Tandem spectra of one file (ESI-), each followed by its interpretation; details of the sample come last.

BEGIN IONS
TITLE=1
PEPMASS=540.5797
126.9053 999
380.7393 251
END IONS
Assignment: Likely inorganic or metal-containing ion. A better scan would help confirm this. Estimated probability 0.78. tR 5.8 min.

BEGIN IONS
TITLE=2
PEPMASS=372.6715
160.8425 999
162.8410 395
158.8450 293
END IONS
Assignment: Likely inorganic or metal-containing ion. A better scan would help confirm this. Estimated probability 0.77. tR 5.3 min.

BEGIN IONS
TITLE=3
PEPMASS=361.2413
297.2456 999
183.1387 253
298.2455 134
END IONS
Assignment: Best ion formula, uncertain: C19H37O4S-. A better scan would help confirm this. tR 6.0 min.

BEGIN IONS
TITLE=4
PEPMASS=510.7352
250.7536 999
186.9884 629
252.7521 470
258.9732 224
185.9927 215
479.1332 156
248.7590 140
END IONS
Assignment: Likely inorganic or metal-containing ion. Estimated probability 0.80. tR 5.7 min.

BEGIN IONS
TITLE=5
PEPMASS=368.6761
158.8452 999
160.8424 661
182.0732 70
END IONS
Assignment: Likely inorganic or metal-containing ion. A better scan would help confirm this. Estimated probability 0.78. tR 5.2 min.

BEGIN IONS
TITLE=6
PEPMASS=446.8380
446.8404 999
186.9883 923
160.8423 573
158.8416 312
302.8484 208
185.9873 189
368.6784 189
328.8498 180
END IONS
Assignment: Likely inorganic or metal-containing ion. Estimated probability 0.80. tR 6.0 min.

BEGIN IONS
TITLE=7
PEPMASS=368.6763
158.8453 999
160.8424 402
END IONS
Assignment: Likely inorganic or metal-containing ion. A better scan would help confirm this. Estimated probability 0.77. tR 5.2 min.

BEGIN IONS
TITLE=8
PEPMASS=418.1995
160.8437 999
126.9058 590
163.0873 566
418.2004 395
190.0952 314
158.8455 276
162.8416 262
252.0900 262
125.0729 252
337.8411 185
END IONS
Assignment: Best ion formula, uncertain: C22H24N7O2-. A better scan would help confirm this. Much of the strong signal is not assigned to this ion. tR 5.4 min.

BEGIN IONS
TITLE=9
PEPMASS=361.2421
297.2424 999 C18H33O3- loss of CH4OS
183.1389 336 C11H19O2- loss of C8H18O2S
247.1436 164
171.1028 156 C9H15O3- loss of C10H22OS
298.2507 152
END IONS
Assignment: Best ion formula, uncertain: C19H37O4S-. A better scan would help confirm this. Estimated probability 0.70. tR 6.0 min.

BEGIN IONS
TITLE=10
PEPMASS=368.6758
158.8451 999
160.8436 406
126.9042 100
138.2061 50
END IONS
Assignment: Likely inorganic or metal-containing ion. A better scan would help confirm this. Estimated probability 0.75. tR 5.2 min.

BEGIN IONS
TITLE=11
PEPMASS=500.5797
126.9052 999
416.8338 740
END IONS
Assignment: Likely inorganic or metal-containing ion. A better scan would help confirm this. Estimated probability 0.78. tR 5.3 min.

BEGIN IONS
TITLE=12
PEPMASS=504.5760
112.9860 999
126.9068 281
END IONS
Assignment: Likely inorganic or metal-containing ion. A better scan would help confirm this. Estimated probability 0.78. tR 5.3 min.

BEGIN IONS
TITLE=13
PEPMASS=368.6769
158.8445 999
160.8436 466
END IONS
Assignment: Likely inorganic or metal-containing ion. A better scan would help confirm this. Estimated probability 0.78. tR 5.3 min.

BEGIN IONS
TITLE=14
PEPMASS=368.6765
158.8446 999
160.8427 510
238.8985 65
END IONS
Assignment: Likely inorganic or metal-containing ion. A better scan would help confirm this. Estimated probability 0.78. tR 5.2 min.

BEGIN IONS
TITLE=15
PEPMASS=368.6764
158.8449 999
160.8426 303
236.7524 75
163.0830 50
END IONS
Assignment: Likely inorganic or metal-containing ion. A better scan would help confirm this. Estimated probability 0.78. tR 5.2 min.

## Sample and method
Organism or sample type: Asparagopsis taxiformis
MS platform: Bruker timsTOF
Preparation in this study: Freeze-dried biomass extracted with DCM:MeOH 2:1, fractionated by VLC (B', D', F', H', I'); Kinetex C18 reversed phase, water/acetonitrile with formic acid gradient, timsTOF Pro 2, negative ESI, DDA.
Run details: material: gametophyte thalli; sampling year: 2021; time: Fall; chromatography: Reversed phase; Phenomenex Kinetex C18 (50 x 2.1mm,1.7um)
Data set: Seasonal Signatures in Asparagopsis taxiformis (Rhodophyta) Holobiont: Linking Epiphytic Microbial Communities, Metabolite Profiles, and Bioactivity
